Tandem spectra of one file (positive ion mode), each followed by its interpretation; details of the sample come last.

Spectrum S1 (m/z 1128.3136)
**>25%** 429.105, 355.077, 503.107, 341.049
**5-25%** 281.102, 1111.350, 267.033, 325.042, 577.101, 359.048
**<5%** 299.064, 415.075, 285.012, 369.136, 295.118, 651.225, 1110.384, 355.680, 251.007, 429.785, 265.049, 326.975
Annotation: Likely siloxane background ion. A better scan would help confirm this. Retention time: 25.5 min.

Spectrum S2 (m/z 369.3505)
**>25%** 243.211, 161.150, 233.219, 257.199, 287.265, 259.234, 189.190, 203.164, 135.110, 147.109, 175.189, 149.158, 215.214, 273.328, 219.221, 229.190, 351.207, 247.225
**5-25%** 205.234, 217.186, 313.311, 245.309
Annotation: Tentative composition C27H45+. Some main peaks are unassigned, so the spectrum may be mixed. Retention time: 25.9 min.

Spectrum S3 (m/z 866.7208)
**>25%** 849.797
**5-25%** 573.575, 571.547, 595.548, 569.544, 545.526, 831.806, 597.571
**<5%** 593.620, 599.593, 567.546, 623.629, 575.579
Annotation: The ion is C55H96NO6+. A better scan would help confirm this. Some main peaks are unassigned, so the spectrum may be mixed. Retention time: 26.0 min.

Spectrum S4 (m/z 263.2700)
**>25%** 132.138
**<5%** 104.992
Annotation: Tentative composition C14H35N2O2+. Retention time: 25.7 min.
Peaks: m/z 132.138 C7H18NO+ loss of C7H17NO

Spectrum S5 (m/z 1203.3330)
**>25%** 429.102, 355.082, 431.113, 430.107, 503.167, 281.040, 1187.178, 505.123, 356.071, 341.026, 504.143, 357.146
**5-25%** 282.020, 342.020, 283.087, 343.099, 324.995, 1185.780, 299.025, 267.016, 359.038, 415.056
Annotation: Likely siloxane background ion. A better scan would help confirm this. Retention time: 25.8 min.

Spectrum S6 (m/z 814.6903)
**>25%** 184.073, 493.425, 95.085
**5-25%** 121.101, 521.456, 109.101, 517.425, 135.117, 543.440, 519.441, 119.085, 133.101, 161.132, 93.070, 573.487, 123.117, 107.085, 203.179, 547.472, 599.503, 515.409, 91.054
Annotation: Fragments with one fitting formula: 161.132 C12H17+, 135.117 C10H15+, 133.101 C10H13+, 123.117 C9H15+, 121.101 C9H13+, 119.085 C9H11+, 109.101 C8H13+, 107.085 C8H11+, 95.085 C7H11+, 93.070 C7H9+, 91.054 C7H7+. Retention time: 25.9 min.

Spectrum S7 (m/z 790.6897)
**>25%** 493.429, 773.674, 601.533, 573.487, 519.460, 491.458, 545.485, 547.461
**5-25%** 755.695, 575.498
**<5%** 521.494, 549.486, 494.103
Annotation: The ion is C49H92NO6+. A better scan would help confirm this. Retention time: 26.1 min.

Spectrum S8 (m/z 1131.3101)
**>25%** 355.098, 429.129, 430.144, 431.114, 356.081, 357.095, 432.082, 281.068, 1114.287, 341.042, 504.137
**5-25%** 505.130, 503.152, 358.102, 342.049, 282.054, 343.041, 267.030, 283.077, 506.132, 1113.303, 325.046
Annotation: Likely siloxane background ion. A better scan would help confirm this. Retention time: 25.5 min.

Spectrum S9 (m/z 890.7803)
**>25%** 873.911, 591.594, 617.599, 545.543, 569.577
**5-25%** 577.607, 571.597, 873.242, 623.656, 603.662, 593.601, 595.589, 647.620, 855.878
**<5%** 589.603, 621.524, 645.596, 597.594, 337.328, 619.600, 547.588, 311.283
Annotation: Tentative composition C55H104NO7+. A better scan would help confirm this. Retention time: 26.0 min.

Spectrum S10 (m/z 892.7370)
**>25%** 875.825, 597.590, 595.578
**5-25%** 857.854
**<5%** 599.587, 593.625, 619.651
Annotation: Tentative composition C57H98NO6+. Some main peaks are unassigned, so the spectrum may be mixed. Retention time: 26.0 min.

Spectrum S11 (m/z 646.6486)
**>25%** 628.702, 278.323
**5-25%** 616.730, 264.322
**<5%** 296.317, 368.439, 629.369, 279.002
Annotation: The ion is C43H84NO2+. A better scan would help confirm this. Some main peaks are unassigned, so the spectrum may be mixed. Retention time: 25.6 min.

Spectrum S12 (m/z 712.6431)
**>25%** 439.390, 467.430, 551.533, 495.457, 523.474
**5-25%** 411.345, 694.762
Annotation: Tentative composition C43H86NO6+. A better scan would help confirm this. Retention time: 26.0 min.

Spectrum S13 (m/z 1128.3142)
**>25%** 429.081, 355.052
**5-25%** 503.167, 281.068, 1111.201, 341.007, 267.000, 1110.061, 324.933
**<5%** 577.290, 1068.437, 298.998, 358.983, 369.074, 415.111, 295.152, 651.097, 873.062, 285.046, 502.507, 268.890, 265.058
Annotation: Likely siloxane background ion. A better scan would help confirm this. Retention time: 25.6 min.

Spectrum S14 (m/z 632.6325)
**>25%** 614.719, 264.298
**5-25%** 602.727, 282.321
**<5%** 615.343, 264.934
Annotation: Tentative composition C42H82NO2+. A better scan would help confirm this. Some main peaks are unassigned, so the spectrum may be mixed. Retention time: 25.5 min.

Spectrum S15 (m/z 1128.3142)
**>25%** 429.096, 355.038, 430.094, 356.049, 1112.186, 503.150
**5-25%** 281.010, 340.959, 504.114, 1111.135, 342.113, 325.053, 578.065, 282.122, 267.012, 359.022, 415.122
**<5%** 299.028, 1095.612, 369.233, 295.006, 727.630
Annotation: Likely siloxane background ion. A better scan would help confirm this. Retention time: 25.6 min.

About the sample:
Instrument: LTQ Velos ETD
Study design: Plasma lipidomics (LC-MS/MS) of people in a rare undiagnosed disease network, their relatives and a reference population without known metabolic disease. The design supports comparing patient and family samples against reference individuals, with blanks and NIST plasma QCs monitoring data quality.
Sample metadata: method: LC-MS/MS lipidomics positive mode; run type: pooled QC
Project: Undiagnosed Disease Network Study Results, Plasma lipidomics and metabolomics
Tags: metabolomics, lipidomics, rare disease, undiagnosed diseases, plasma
